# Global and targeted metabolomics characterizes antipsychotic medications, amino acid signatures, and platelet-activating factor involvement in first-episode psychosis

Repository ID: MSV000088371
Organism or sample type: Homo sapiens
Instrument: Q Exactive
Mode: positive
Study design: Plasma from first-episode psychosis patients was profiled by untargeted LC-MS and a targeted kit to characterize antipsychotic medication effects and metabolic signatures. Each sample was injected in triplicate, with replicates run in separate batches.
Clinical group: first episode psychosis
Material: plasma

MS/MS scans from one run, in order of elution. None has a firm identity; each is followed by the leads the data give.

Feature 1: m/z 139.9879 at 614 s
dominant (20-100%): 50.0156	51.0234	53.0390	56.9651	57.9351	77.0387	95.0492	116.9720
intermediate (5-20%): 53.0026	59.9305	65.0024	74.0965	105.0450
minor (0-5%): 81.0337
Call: Not annotated.

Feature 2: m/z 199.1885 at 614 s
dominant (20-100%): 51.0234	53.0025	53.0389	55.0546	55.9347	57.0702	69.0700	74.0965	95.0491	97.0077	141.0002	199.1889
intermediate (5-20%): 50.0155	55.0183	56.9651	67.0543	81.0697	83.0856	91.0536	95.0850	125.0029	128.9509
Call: Ion C12H24NO+, likely [M+H]+ of C12H23NO; structure open. What was isolated is the M+1 isotope of that ion.

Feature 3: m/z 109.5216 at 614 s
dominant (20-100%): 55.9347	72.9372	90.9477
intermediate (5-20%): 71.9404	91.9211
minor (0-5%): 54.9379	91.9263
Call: Likely inorganic or metal-containing ion.

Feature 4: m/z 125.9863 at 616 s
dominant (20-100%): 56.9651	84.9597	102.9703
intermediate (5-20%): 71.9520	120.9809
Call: Likely inorganic or metal-containing ion.

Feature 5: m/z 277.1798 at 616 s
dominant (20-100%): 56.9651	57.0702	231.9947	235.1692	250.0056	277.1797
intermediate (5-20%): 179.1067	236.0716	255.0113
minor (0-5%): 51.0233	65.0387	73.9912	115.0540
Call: Ion C17H25O3+, likely [M+H]+ of C17H24O3; structure open. Much of the strong signal is not assigned to this ion.

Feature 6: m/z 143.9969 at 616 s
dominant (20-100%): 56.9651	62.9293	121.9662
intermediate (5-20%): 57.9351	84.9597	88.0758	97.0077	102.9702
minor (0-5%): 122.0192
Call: Likely inorganic or metal-containing ion.

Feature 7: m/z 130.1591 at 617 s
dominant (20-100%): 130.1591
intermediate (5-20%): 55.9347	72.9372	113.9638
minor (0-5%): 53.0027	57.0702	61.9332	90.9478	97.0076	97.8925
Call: Ion formula probably C8H20N+.

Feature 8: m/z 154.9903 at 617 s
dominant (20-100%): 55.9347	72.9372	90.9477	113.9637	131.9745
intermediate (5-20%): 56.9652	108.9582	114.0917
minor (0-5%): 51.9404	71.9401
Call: Likely inorganic or metal-containing ion.

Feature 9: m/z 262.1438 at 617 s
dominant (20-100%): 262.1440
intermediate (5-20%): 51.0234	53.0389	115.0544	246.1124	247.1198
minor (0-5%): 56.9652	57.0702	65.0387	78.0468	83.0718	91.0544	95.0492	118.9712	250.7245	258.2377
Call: Ion C15H20NO3+, likely [M+H]+ of C15H19NO3; structure open.
Assigned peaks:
- 51.0234: C4H3+
- 53.0389: C4H5+
- 57.0702: C4H9+
- 65.0387: C5H5+
- 78.0468: C6H6+•
- 91.0544: C7H7+
- 95.0492: C6H7O+
- 115.0544: C9H7+
- 246.1124: C14H16NO3+
- 247.1198: C14H17NO3+•
- 262.1440: precursor

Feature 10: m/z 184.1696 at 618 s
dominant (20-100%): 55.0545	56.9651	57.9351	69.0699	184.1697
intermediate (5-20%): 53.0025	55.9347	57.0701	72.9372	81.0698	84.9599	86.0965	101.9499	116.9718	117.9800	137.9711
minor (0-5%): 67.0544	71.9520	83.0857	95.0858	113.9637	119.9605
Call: Ion C11H22NO+, likely [M+H]+ of C11H21NO; structure open.

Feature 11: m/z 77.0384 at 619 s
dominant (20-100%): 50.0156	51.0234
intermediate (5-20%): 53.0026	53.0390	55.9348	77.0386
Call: Ion formula probably C6H5+.
Assigned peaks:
- 50.0156: C4H2+•
- 51.0234: C4H3+
- 77.0386: precursor

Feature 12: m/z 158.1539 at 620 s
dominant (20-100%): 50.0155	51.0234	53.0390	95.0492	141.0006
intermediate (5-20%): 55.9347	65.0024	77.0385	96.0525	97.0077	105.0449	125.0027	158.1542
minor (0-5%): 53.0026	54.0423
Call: Ion formula probably C9H20NO+. The call may need more than this one scan.

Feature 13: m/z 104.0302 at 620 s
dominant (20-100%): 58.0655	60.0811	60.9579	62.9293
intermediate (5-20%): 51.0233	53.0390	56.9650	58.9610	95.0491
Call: Not annotated.

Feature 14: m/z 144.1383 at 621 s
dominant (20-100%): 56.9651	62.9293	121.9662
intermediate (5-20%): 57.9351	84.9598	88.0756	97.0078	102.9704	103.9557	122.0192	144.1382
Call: The ion is C8H18NO+. Much of the strong signal is not assigned to this ion.

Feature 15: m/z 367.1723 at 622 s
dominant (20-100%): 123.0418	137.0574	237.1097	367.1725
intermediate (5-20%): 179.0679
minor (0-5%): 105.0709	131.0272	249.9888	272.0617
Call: Ion formula probably C17H28NaO7+.
Assigned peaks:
- 123.0418: C5H8NaO2+
- 137.0574: C6H10NaO2+
- 179.0679: C8H12NaO3+
- 237.1097: C11H18NaO4+
- 367.1725: precursor

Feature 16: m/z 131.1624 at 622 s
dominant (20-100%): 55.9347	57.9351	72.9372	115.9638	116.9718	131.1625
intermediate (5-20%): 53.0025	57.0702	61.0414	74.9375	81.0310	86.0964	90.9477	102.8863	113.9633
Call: Likely inorganic or metal-containing ion.

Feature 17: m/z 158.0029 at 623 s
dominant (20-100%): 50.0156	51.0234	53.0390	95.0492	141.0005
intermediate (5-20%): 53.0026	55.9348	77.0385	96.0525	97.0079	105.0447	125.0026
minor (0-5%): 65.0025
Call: No confident match or formula.

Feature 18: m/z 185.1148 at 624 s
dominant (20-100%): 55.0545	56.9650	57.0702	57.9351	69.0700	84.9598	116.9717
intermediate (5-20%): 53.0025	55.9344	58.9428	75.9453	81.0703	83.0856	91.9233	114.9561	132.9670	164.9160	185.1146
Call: Ion formula probably C8H18NaO3+. A better scan would help confirm this.

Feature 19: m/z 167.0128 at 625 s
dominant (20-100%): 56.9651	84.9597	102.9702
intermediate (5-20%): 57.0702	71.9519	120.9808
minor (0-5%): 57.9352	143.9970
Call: Likely inorganic or metal-containing ion.

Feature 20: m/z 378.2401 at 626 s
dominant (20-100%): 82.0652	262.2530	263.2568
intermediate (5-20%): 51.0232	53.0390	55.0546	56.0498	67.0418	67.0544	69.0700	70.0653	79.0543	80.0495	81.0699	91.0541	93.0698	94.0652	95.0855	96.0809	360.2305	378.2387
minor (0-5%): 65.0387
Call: The ion is C18H37NO5P+.
Assigned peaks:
- 51.0232: C4H3+
- 53.0390: C4H5+
- 55.0546: C4H7+
- 56.0498: C3H6N+
- 65.0387: C5H5+
- 67.0544: C5H7+
- 69.0700: C5H9+
- 70.0653: C4H8N+
- 79.0543: C6H7+
- 80.0495: C5H6N+
- 81.0699: C6H9+
- 82.0652: C5H8N+
- 91.0541: C7H7+
- 93.0698: C7H9+
- 94.0652: C6H8N+
- 95.0855: C7H11+
- 96.0809: C6H10N+
- 360.2305: C18H35NO4P+
- 378.2387: precursor

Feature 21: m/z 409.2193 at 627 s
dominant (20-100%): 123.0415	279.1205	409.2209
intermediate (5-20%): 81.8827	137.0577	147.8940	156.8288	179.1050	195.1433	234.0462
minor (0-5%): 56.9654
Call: Ion formula probably C20H34NaO7+.
Assigned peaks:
- 123.0415: C5H8NaO2+
- 137.0577: C6H10NaO2+
- 179.1050: C9H16NaO2+
- 279.1205: C13H20NaO5+
- 409.2209: precursor

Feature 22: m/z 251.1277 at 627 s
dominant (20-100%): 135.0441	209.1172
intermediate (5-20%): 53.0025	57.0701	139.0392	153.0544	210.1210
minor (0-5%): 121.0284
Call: Ion C14H19O4+, likely [M+H]+ of C14H18O4; structure open.
Assigned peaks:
- 53.0025: C3HO+
- 57.0701: C4H9+
- 135.0441: C8H7O2+
- 139.0392: C7H7O3+
- 153.0544: C8H9O3+
- 209.1172: C12H17O3+
